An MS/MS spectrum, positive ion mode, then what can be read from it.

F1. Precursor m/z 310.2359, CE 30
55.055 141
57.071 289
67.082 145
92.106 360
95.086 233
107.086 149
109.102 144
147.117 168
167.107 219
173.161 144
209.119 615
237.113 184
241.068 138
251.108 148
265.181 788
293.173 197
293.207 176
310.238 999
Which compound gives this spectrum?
Fragments with one fitting formula: 147.117 C11H15+, 109.102 C8H13+, 107.086 C8H11+, 95.086 C7H11+, 57.071 C4H9+, 55.055 C4H7+. No confident formula. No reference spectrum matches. It comes off at 12.6 min.

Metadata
Organism or sample type: Zea mays
Mass spectrometer: Thermo Q Exactive Orbitrap
Run details: method: positive mode; treatment: control temperature (normal day / normal night); material: Maize kernel; time: 16 days after pollination; chromatography: Reversed phase; ACE Excel 2 C18-PFP (100 x 2.1mm, 2um)
Project: 2014 Biotron Experiment Metabolites
